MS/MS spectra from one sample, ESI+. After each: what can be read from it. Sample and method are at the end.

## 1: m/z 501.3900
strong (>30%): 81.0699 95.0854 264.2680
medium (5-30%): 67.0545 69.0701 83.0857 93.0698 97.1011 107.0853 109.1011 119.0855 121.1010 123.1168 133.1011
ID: Ion formula probably C32H53O4+. Confidence 0.69. tR 5.5 min.
Fragment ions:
m/z 67.0545 C5H7+
m/z 69.0701 C5H9+
m/z 81.0699 C6H9+
m/z 83.0857 C6H11+
m/z 93.0698 C7H9+
m/z 95.0854 C7H11+
m/z 97.1011 C7H13+
m/z 107.0853 C8H11+
m/z 109.1011 C8H13+
m/z 119.0855 C9H11+
m/z 121.1010 C9H13+
m/z 123.1168 C9H15+
m/z 133.1011 C10H13+

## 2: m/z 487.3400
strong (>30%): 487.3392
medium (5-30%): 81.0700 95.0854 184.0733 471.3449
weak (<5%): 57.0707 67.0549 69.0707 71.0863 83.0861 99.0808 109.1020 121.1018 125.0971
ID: Fragments with one fitting formula: 121.1018 C9H13+, 109.1020 C8H13+, 99.0808 C6H11O+, 95.0854 C7H11+, 83.0861 C6H11+, 81.0700 C6H9+, 71.0863 C5H11+, 69.0707 C5H9+, 67.0549 C5H7+, 57.0707 C4H9+. Formula: undetermined. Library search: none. tR 5.4 min.

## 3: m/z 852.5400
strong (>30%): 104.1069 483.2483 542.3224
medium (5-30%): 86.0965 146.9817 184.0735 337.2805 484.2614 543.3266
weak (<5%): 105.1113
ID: Ion formula probably C44H80NNaO11P+. A better scan would help confirm this. Confidence 0.74. tR 5.0 min.
Fragment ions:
m/z 86.0965 C5H12N+
m/z 104.1069 C5H14NO+
m/z 146.9817 C2H5NaO4P+
m/z 484.2614 C19H44NNaO9P+

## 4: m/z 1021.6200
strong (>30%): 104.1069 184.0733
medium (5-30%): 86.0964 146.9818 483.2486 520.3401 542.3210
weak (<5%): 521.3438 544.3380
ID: Fragments with one fitting formula: 104.1069 C5H14NO+, 86.0964 C5H12N+. Formula: undetermined. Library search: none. tR 5.0 min.

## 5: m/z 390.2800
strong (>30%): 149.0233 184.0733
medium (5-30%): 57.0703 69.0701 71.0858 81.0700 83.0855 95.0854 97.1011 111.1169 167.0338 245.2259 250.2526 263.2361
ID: Fragments with one fitting formula: 111.1169 C8H15+, 97.1011 C7H13+, 95.0854 C7H11+, 83.0855 C6H11+, 81.0700 C6H9+, 71.0858 C5H11+, 69.0701 C5H9+, 57.0703 C4H9+. Formula: undetermined. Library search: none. tR 5.3 min.

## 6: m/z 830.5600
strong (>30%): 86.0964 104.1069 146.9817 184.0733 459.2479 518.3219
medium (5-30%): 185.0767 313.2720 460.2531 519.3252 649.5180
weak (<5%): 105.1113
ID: Ion formula probably C46H82NNaO8P+. Likely class: Glycerophospholipids. Confidence 0.58. tR 5.1 min.
Fragment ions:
m/z 86.0964 C5H12N+
m/z 104.1069 C5H14NO+
m/z 146.9817 C2H5NaO4P+
m/z 313.2720 C19H37O3+

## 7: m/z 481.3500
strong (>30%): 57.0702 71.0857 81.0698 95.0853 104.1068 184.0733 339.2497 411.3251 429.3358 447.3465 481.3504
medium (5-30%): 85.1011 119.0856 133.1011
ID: Fragments with one fitting formula: 133.1011 C10H13+, 119.0856 C9H11+, 104.1068 C5H14NO+, 95.0853 C7H11+, 85.1011 C6H13+, 81.0698 C6H9+, 71.0857 C5H11+, 57.0702 C4H9+. Formula: undetermined. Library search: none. tR 5.4 min.

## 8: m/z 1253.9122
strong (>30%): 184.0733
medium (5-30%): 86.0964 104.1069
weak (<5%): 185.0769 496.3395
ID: Fragments with one fitting formula: 104.1069 C5H14NO+, 86.0964 C5H12N+. Formula: undetermined. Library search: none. tR 5.1 min.

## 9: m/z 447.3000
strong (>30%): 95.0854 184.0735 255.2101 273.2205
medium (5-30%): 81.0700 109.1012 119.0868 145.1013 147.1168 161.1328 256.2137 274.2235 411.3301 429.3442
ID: Fragments with one fitting formula: 161.1328 C12H17+, 147.1168 C11H15+, 145.1013 C11H13+, 109.1012 C8H13+, 95.0854 C7H11+, 81.0700 C6H9+. Formula: undetermined. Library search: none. tR 5.3 min.

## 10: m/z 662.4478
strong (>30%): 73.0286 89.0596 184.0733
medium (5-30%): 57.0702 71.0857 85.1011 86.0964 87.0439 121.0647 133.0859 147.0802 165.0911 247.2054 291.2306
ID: Fragments with one fitting formula: 89.0596 C4H9O2+, 87.0439 C4H7O2+, 86.0964 C5H12N+, 85.1011 C6H13+, 73.0286 C3H5O2+, 71.0857 C5H11+, 57.0702 C4H9+. Formula: undetermined. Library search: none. tR 5.5 min.

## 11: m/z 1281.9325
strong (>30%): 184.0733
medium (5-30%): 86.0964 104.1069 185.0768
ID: Fragments with one fitting formula: 104.1069 C5H14NO+, 86.0964 C5H12N+. Formula: undetermined. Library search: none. tR 5.3 min.

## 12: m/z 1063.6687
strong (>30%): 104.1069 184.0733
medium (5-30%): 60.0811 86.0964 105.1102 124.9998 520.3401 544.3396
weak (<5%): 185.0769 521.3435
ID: Fragments with one fitting formula: 104.1069 C5H14NO+, 86.0964 C5H12N+, 60.0811 C3H10N+. Formula: undetermined. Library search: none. tR 5.0 min.

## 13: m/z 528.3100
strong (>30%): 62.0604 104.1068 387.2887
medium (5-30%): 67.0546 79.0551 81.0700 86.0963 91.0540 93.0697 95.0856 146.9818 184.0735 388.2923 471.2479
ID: Ion formula probably C27H47NO7P+. Confidence 0.65. tR 5.1 min.
Fragment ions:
m/z 62.0604 C2H8NO+
m/z 67.0546 C5H7+
m/z 79.0551 C6H7+
m/z 81.0700 C6H9+
m/z 86.0963 C5H12N+
m/z 91.0540 C7H7+
m/z 93.0697 C7H9+
m/z 95.0856 C7H11+
m/z 104.1068 C5H14NO+
m/z 184.0735 C5H15NO4P+
m/z 387.2887 C25H39O3+
m/z 471.2479 C24H40O7P+ loss of C3H7N

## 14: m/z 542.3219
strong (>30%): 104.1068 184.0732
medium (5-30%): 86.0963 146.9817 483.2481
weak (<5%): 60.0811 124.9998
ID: Likely the lipid LPC 20:5 (C28H48NO7P, [M+H]+). Confidence 0.80. tR 5.1 min.
Fragment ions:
m/z 60.0811 C3H10N+
m/z 86.0963 C5H12N+
m/z 104.1068 C5H14NO+
m/z 124.9998 C2H6O4P+
m/z 184.0732 C5H15NO4P+
m/z 483.2481 C25H40O7P+ loss of C3H9N

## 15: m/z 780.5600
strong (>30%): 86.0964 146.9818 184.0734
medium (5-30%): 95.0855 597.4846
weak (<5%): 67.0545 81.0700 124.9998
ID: Likely the lipid PC 36:5 (C44H78NO8P, [M+H]+). Confidence 0.81. tR 5.1 min.
Fragment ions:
m/z 67.0545 C5H7+
m/z 81.0700 C6H9+
m/z 86.0964 C5H12N+
m/z 95.0855 C7H11+
m/z 124.9998 C2H6O4P+
m/z 184.0734 C5H15NO4P+

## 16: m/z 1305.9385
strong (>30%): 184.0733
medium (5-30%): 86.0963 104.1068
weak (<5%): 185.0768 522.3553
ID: Fragments with one fitting formula: 104.1068 C5H14NO+, 86.0963 C5H12N+. Formula: undetermined. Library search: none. tR 5.2 min.

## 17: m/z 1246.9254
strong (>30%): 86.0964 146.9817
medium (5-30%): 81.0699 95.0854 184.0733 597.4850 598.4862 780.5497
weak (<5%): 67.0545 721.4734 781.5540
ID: Fragments with one fitting formula: 95.0854 C7H11+, 86.0964 C5H12N+, 81.0699 C6H9+. Formula: undetermined. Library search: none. tR 5.5 min.

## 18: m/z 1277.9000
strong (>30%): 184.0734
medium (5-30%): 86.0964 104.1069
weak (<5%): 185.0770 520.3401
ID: Fragments with one fitting formula: 104.1069 C5H14NO+, 86.0964 C5H12N+. Formula: undetermined. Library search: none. tR 5.0 min.

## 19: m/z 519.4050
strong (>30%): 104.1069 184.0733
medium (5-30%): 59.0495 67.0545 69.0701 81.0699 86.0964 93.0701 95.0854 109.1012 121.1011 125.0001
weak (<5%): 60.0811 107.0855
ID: Fragments with one fitting formula: 121.1011 C9H13+, 109.1012 C8H13+, 104.1069 C5H14NO+, 95.0854 C7H11+, 93.0701 C7H9+, 86.0964 C5H12N+, 81.0699 C6H9+, 69.0701 C5H9+, 67.0545 C5H7+, 59.0495 C3H7O+. Formula: undetermined. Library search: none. tR 5.5 min.

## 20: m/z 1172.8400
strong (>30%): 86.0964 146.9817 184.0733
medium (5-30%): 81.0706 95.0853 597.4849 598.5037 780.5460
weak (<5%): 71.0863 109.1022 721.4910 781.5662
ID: Fragments with one fitting formula: 95.0853 C7H11+, 86.0964 C5H12N+, 81.0706 C6H9+. Formula: undetermined. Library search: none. tR 5.5 min.

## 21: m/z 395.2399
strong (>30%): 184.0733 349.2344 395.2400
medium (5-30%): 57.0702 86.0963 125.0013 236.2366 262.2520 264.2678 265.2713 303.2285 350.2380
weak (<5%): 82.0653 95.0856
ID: Neutral losses: CH2O2 to 349.2344. Fragments with one fitting formula: 95.0856 C7H11+, 86.0963 C5H12N+, 82.0653 C5H8N+, 57.0702 C4H9+. Formula: undetermined. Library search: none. tR 5.3 min.

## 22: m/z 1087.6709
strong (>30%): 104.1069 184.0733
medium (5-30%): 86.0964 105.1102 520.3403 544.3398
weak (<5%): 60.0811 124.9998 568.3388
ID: Ion formula probably C56H101N2O14P2+. Confidence 0.59. tR 5.0 min.
Fragment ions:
m/z 60.0811 C3H10N+
m/z 86.0964 C5H12N+
m/z 104.1069 C5H14NO+
m/z 124.9998 C2H6O4P+
m/z 184.0733 C5H15NO4P+

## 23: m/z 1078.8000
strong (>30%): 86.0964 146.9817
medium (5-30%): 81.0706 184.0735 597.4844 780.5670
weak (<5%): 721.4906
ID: Fragments with one fitting formula: 86.0964 C5H12N+, 81.0706 C6H9+. Formula: undetermined. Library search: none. tR 5.4 min.

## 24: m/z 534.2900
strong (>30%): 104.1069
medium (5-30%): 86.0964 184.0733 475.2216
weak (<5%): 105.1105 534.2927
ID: Fragments with one fitting formula: 104.1069 C5H14NO+, 86.0964 C5H12N+. Formula: undetermined. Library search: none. tR 5.1 min.

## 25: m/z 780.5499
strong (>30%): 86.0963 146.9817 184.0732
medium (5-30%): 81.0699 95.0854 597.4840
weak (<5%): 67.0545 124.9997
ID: Tentatively the lipid PC 36:5 (C44H78NO8P, [M+H]+). Confidence 0.68. tR 5.4 min.
Fragment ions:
m/z 67.0545 C5H7+
m/z 81.0699 C6H9+
m/z 86.0963 C5H12N+
m/z 95.0854 C7H11+
m/z 124.9997 C2H6O4P+
m/z 184.0732 C5H15NO4P+

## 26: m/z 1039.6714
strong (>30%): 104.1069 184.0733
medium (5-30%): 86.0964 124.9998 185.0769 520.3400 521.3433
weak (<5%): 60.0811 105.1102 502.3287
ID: Ion formula probably C52H101N2O14P2+. Likely class: Glycerophospholipids. Confidence 0.84. tR 5.0 min.
Fragment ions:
m/z 60.0811 C3H10N+
m/z 86.0964 C5H12N+
m/z 104.1069 C5H14NO+
m/z 124.9998 C2H6O4P+
m/z 184.0733 C5H15NO4P+

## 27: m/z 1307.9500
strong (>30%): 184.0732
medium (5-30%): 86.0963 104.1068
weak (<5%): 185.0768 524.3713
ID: Fragments with one fitting formula: 104.1068 C5H14NO+, 86.0963 C5H12N+. Formula: undetermined. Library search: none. tR 5.3 min.

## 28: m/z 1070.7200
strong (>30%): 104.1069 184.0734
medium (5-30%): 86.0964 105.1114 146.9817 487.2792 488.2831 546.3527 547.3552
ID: Composition C52H108N2NaO14P2+; not identified further. The selected precursor is its M+1 isotope peak. Confidence 0.92. tR 5.4 min.

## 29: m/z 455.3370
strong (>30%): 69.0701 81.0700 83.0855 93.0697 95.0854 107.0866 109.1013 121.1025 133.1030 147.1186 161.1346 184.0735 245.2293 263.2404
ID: Fragments with one fitting formula: 109.1013 C8H13+, 95.0854 C7H11+, 93.0697 C7H9+, 83.0855 C6H11+, 81.0700 C6H9+, 69.0701 C5H9+. Formula: undetermined. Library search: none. tR 5.2 min.

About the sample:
Species: Homo sapiens
Mass spectrometer: Q Exactive
Preparation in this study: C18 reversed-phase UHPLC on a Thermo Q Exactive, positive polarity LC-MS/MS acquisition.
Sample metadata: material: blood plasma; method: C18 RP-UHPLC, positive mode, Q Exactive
Dataset: ONR HumanStudy
MassIVE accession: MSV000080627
